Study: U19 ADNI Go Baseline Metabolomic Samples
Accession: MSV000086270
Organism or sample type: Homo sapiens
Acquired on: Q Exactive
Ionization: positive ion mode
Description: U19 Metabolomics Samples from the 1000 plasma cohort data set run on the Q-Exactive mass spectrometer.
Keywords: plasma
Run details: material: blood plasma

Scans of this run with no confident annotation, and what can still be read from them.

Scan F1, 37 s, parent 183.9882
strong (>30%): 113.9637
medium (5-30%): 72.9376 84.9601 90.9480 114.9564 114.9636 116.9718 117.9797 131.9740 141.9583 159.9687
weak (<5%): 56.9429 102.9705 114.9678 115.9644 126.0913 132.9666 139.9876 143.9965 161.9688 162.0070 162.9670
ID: Reads as inorganic or metal-containing ion. Estimated probability 0.80.

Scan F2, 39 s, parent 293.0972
strong (>30%): 80.9482 90.9770 132.0654 [C5H10NO3+] 160.0601 [C6H10NO4+]
medium (5-30%): 103.9700 114.0552 [C5H8NO2+] 158.9635 161.0633 164.9205 198.9331 199.0824 225.0361 [C5H9N2O8+ (loss of C5H8)] 249.0835 253.8807 293.0967 [C10H17N2O8+ precursor]
ID: Likely EDTA, O=C(O)CN(CCN(CC(=O)O)CC(=O)O)CC(=O)O (C10H16N2O8, [M+H]+). This scan alone may not settle the call. Estimated probability 0.88.
Candidates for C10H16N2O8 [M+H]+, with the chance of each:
- EDTA, O=C(O)CN(CCN(CC(=O)O)CC(=O)O)CC(=O)O: 88%
- other: 12%

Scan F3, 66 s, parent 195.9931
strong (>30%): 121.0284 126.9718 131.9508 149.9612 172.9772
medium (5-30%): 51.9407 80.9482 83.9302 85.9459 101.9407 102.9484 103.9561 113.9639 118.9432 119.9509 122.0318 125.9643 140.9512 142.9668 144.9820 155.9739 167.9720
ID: Reads as inorganic or metal-containing ion. Estimated probability 0.80.

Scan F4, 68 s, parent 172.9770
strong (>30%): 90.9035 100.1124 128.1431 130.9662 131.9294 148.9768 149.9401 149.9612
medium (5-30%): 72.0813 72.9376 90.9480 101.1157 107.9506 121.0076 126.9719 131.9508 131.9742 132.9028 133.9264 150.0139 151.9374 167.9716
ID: Reads as inorganic or metal-containing ion. Estimated probability 0.80.

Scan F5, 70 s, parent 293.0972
strong (>30%): 80.9483 90.9770 132.0653 [C5H10NO3+] 160.0601 [C6H10NO4+]
medium (5-30%): 74.0608 [C3H8NO+] 86.0605 [C4H8NO+] 114.0550 [C5H8NO2+] 147.9238 158.9644 161.0636 164.9202 187.2368 293.0964 [C10H17N2O8+ precursor]
weak (<5%): 60.0452 61.0820 76.0677 119.9572 147.1567 185.0276 268.1445
ID: Likely EDTA, O=C(O)CN(CCN(CC(=O)O)CC(=O)O)CC(=O)O (C10H16N2O8, [M+H]+). Class: Carboxylic acids and derivatives. This scan alone may not settle the call. Estimated probability 0.88.
Candidates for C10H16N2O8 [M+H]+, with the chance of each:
- EDTA, O=C(O)CN(CCN(CC(=O)O)CC(=O)O)CC(=O)O: 88%
- other: 12%

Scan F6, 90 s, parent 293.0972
strong (>30%): 90.9770 132.0653 [C5H10NO3+] 160.0601 [C6H10NO4+]
medium (5-30%): 80.9483 96.9221 114.0550 [C5H8NO2+] 135.0290 [C4H7O5+] 158.9635 164.9203 293.0974 [C10H17N2O8+ precursor]
weak (<5%): 112.0053 191.1206
ID: Likely EDTA, O=C(O)CN(CCN(CC(=O)O)CC(=O)O)CC(=O)O (C10H16N2O8, [M+H]+). Estimated probability 0.89.
Candidates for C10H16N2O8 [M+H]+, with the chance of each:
- EDTA, O=C(O)CN(CCN(CC(=O)O)CC(=O)O)CC(=O)O: 89%
- other: 11%

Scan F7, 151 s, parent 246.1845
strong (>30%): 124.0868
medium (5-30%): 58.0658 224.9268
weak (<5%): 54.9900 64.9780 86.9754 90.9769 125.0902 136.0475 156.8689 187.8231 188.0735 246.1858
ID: The ion is C16H24NO+. Another ion of the same compound would help confirm this.

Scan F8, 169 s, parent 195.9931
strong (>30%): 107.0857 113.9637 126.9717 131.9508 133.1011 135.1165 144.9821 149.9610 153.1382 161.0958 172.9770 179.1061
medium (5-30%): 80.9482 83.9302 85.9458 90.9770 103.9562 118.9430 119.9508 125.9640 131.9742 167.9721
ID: Reads as inorganic or metal-containing ion. Estimated probability 0.80.
